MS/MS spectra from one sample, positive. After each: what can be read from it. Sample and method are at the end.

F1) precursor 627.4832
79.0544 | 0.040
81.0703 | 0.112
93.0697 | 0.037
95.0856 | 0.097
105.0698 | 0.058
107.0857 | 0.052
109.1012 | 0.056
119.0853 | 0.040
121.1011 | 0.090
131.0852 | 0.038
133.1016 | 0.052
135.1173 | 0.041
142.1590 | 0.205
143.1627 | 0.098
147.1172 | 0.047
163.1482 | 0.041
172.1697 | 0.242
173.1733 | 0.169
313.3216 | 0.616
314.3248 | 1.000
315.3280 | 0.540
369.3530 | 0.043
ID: Ion formula probably C36H67O8+. This scan alone may not settle the call. Much of the strong signal is not assigned to this ion. RT 9.1 min.

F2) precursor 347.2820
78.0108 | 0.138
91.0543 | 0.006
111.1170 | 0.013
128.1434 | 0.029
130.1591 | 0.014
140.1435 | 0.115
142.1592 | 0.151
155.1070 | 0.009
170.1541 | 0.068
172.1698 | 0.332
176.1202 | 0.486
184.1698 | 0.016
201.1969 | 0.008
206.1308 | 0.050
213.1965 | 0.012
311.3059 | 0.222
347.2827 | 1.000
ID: Neutral losses: HCl to 311.3059. Low-mass fragments fit 172.1698 C10H22NO+, 170.1541 C10H20NO+, 142.1592 C9H20N+, 140.1435 C9H18N+, 128.1434 C8H18N+. RT 9.1 min.

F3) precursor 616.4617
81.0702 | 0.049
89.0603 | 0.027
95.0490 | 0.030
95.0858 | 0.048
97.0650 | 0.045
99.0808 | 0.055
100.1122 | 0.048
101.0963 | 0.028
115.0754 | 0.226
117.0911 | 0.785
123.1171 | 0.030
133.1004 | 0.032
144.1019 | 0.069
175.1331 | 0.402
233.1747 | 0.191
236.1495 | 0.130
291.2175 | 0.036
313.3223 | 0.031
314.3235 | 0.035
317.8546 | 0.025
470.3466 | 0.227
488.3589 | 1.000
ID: Ion formula probably C30H66NO11+. RT 9.0 min.
Peak assignments: m/z 236.1495 C10H22NO5+; m/z 233.1747 C12H25O4+; m/z 175.1331 C9H19O3+; m/z 117.0911 C6H13O2+; m/z 115.0754 C6H11O2+; m/z 99.0808 C6H11O+; m/z 97.0650 C6H9O+; m/z 95.0858 C7H11+; m/z 81.0702 C6H9+

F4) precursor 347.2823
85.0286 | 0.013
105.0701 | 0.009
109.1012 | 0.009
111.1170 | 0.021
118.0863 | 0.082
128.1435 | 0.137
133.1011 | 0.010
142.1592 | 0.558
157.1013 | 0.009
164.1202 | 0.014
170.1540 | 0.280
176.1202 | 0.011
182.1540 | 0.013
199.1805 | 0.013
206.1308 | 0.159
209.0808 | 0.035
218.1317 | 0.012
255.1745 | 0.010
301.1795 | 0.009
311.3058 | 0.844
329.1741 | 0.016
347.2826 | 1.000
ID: Neutral losses: HCl to 311.3058. Low-mass fragments fit 170.1540 C10H20NO+, 142.1592 C9H20N+, 128.1435 C8H18N+, 118.0863 C5H12NO2+. RT 8.8 min.

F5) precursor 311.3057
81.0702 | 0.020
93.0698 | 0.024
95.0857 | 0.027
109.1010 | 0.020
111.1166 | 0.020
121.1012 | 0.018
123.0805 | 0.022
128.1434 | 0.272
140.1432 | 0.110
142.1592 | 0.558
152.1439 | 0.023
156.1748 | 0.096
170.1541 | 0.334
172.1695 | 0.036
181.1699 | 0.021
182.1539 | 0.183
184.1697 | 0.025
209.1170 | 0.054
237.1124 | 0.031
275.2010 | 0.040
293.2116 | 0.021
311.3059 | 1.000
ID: Likely formula C19H38N2O ([M+H]+, ion C19H39N2O+). This scan alone may not settle the call. RT 9.1 min.
Peak assignments: m/z 311.3059 C19H39N2O+ (precursor); m/z 184.1697 C11H22NO+; m/z 182.1539 C11H20NO+; m/z 172.1695 C10H22NO+; m/z 170.1541 C10H20NO+; m/z 156.1748 C10H22N+; m/z 152.1439 C10H18N+; m/z 142.1592 C9H20N+; m/z 140.1432 C9H18N+; m/z 128.1434 C8H18N+; m/z 95.0857 C7H11+; m/z 93.0698 C7H9+

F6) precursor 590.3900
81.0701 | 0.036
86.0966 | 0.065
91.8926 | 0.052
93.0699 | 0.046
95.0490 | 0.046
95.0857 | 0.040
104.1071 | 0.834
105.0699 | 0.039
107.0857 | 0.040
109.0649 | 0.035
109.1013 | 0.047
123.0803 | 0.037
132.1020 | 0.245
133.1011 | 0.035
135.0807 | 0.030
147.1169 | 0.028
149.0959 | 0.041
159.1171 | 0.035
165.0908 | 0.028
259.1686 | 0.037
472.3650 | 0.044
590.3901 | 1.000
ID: Formula candidates: C30H56NO10+ (score 0.78, explains 92%). If C30H56NO10+: main product ions: 472.3650 C26H50NO6+, 259.1686 C17H23O2+, 159.1171 C12H15+, 149.0959 C10H13O+, 133.1011 C10H13+, 123.0803 C8H11O+, 109.1013 C8H13+, 109.0649 C7H9O+, 107.0857 C8H11+, 105.0699 C8H9+, 95.0857 C7H11+, 95.0490 C6H7O+, 93.0699 C7H9+, 81.0701 C6H9+. RT 10.0 min.

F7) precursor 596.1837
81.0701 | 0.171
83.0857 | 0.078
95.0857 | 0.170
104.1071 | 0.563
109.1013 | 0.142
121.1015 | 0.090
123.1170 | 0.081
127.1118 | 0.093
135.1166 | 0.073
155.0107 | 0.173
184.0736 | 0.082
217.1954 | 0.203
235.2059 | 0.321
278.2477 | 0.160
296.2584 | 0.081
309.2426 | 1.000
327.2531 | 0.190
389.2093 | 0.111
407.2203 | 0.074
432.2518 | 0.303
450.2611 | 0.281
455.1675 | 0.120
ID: Low-mass fragments fit 135.1166 C10H15+, 127.1118 C8H15O+, 123.1170 C9H15+, 121.1015 C9H13+, 109.1013 C8H13+, 104.1071 C5H14NO+, 95.0857 C7H11+, 83.0857 C6H11+, 81.0701 C6H9+. RT 9.0 min.

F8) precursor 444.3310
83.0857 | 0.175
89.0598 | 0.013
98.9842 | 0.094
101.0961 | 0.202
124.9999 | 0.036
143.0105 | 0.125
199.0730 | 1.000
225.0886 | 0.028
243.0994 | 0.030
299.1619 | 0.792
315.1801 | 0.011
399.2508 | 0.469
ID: Likely formula C24H42O6 ([M+NH4]+, ion C24H46NO6+). Much of the strong signal is not assigned to this ion. RT 10.3 min.

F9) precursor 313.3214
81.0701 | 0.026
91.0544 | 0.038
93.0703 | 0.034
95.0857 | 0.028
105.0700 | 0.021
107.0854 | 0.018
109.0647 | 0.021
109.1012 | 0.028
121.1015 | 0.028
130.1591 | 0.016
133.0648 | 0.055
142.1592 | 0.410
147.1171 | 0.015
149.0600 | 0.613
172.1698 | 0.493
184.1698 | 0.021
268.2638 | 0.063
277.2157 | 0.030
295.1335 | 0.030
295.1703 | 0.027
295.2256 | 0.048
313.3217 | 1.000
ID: Likely formula C19H40N2O ([M+H]+, ion C19H41N2O+). Likely class: Carboxylic acids and derivatives. RT 9.7 min.
Peak assignments: m/z 313.3217 C19H41N2O+ (precursor); m/z 268.2638 C17H34NO+ loss of C2H7N; m/z 172.1698 C10H22NO+; m/z 142.1592 C9H20N+; m/z 121.1015 C9H13+; m/z 109.1012 C8H13+; m/z 95.0857 C7H11+; m/z 93.0703 C7H9+; m/z 91.0544 C7H7+; m/z 81.0701 C6H9+

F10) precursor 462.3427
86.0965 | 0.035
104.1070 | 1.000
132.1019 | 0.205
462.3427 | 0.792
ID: [M+H]+ of C24H47NO7; a weak lead is LDGCC 14:0, CCCCCCCCCCCCCC(=O)OCC(O)COC(OCC[N+](C)(C)C)C(=O)[O-] or something close to it. RT 9.5 min.
Peak assignments: m/z 462.3427 C24H48NO7+ (precursor); m/z 132.1019 C6H14NO2+; m/z 104.1070 C5H14NO+
Candidates for C24H47NO7 [M+H]+, with the chance of each: LDGCC 14:0, CCCCCCCCCCCCCC(=O)OCC(O)COC(OCC[N+](C)(C)C)C(=O)[O-], p=63%; something else, p=37%

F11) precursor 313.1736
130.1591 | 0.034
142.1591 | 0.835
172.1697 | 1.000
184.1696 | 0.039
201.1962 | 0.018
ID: Low-mass fragments fit 172.1697 C10H22NO+, 142.1591 C9H20N+. RT 9.1 min.

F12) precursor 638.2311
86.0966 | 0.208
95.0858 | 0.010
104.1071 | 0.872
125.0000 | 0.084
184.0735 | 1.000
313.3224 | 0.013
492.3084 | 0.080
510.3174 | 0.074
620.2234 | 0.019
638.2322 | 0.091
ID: Low-mass fragments fit 104.1071 C5H14NO+, 86.0966 C5H12N+. RT 9.0 min.

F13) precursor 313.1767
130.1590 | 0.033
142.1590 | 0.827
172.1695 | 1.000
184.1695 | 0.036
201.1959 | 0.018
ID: Ion formula probably C18H26NaO3+. Another ion of the same compound would help confirm this. Much of the strong signal is not assigned to this ion. RT 9.0 min.

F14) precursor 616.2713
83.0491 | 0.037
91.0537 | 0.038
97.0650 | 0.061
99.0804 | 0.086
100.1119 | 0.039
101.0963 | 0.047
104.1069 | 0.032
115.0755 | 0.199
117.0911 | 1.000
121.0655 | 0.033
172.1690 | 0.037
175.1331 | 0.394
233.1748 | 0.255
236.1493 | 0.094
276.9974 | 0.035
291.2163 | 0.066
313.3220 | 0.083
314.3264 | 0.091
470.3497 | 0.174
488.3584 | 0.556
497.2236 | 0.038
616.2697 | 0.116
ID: Low-mass fragments fit 117.0911 C6H13O2+, 115.0755 C6H11O2+, 99.0804 C6H11O+, 97.0650 C6H9O+. RT 9.0 min.

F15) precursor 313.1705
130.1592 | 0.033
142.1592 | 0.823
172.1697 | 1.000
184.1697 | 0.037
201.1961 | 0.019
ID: Low-mass fragments fit 172.1697 C10H22NO+, 142.1592 C9H20N+. Formula candidates: C19H22FN2O+ (score 0.18, explains 86%). RT 9.1 min.

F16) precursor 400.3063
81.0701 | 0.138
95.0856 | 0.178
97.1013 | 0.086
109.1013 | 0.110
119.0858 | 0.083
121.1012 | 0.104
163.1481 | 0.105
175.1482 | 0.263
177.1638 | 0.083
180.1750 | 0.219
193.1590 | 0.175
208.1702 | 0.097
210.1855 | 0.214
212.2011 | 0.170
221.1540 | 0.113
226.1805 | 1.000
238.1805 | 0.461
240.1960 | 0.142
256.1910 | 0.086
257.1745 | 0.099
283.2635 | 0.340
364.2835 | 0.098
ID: Ion formula probably C22H42NO5+. This scan alone may not settle the call. RT 10.1 min.
Peak assignments: m/z 283.2635 C18H35O2+; m/z 257.1745 C14H25O4+; m/z 256.1910 C14H26NO3+; m/z 240.1960 C14H26NO2+; m/z 238.1805 C14H24NO2+; m/z 226.1805 C13H24NO2+; m/z 212.2011 C13H26NO+; m/z 210.1855 C13H24NO+; m/z 208.1702 C13H22NO+; m/z 193.1590 C13H21O+; m/z 180.1750 C12H22N+; m/z 177.1638 C13H21+; m/z 175.1482 C13H19+; m/z 163.1481 C12H19+; m/z 121.1012 C9H13+; m/z 119.0858 C9H11+; m/z 109.1013 C8H13+; m/z 97.1013 C7H13+; m/z 95.0856 C7H11+; m/z 81.0701 C6H9+

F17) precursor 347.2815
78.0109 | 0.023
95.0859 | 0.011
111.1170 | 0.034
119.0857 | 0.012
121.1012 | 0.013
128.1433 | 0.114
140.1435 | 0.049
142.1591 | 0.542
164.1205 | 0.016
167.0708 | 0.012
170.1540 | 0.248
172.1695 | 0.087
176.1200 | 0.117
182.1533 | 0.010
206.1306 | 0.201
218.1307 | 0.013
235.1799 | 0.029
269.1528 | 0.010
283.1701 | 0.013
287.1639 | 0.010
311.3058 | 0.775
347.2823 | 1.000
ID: Neutral losses: HCl to 311.3058. Low-mass fragments fit 172.1695 C10H22NO+, 170.1540 C10H20NO+, 142.1591 C9H20N+, 140.1435 C9H18N+, 128.1433 C8H18N+. RT 9.0 min.

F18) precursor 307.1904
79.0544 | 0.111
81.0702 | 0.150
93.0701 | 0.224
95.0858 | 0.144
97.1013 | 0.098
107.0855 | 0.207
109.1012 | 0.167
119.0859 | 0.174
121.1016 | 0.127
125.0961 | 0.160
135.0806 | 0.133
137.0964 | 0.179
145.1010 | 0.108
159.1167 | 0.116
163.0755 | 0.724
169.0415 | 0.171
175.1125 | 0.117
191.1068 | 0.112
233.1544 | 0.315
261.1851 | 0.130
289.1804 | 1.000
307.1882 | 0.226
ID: A weak lead: FA 18:5;O2, C18H26O4, [M+H]+. RT 10.2 min.
Peak assignments: m/z 307.1882 C18H27O4+ (precursor); m/z 289.1804 C18H25O3+ loss of H2O; m/z 261.1851 C17H25O2+ loss of CH2O2; m/z 233.1544 C15H21O2+ loss of C3H6O2; m/z 191.1068 C12H15O2+; m/z 175.1125 C12H15O+; m/z 163.0755 C10H11O2+; m/z 159.1167 C12H15+; m/z 145.1010 C11H13+; m/z 137.0964 C9H13O+; m/z 135.0806 C9H11O+; m/z 125.0961 C8H13O+; m/z 121.1016 C9H13+; m/z 119.0859 C9H11+; m/z 109.1012 C8H13+; m/z 107.0855 C8H11+; m/z 97.1013 C7H13+; m/z 95.0858 C7H11+; m/z 93.0701 C7H9+; m/z 81.0702 C6H9+; m/z 79.0544 C6H7+

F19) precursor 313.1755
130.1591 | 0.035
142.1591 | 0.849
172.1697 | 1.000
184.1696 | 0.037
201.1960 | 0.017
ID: Formula candidates: C15H25N2O5+ (score 0.74, explains 100%). The first would be C15H24N2O5 as [M+H]+. If C15H25N2O5+: fragment formulas: 172.1697 C10H22NO+, 142.1591 C9H20N+. RT 9.0 min.

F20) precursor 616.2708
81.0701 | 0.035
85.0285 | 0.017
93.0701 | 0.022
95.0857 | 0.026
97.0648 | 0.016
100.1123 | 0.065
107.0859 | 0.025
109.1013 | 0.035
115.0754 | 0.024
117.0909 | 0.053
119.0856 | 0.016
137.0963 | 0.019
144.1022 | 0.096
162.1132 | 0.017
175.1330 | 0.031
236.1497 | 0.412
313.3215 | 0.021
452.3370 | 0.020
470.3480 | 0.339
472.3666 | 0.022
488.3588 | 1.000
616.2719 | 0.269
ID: Low-mass fragments fit 144.1022 C7H14NO2+, 117.0909 C6H13O2+, 100.1123 C6H14N+. RT 9.1 min.

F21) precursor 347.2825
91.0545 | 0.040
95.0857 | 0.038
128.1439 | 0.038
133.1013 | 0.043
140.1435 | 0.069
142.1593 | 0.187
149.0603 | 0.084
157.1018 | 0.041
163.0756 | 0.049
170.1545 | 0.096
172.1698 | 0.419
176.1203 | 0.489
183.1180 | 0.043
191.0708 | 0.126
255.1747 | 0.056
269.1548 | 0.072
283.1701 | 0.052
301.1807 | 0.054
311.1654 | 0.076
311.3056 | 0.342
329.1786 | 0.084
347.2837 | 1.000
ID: Neutral losses: HCl to 311.3056. Low-mass fragments fit 172.1698 C10H22NO+, 170.1545 C10H20NO+, 142.1593 C9H20N+, 140.1435 C9H18N+, 133.1013 C10H13+, 128.1439 C8H18N+, 95.0857 C7H11+, 91.0545 C7H7+. RT 8.9 min.

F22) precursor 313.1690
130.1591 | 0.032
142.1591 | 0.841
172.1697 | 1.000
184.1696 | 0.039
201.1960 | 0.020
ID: Low-mass fragments fit 172.1697 C10H22NO+, 142.1591 C9H20N+. Formula candidates: C14H25N4O2S+ (score 0.49, explains 100%). RT 9.1 min.

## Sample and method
Source given for the study: Ocean Environmental Samples
Mass spectrometer: Q Exactive
Method: Q Exactive LC-MS
Project: 220420 PlumesBlooms EnvMetabOrbi
Keywords: Ocean
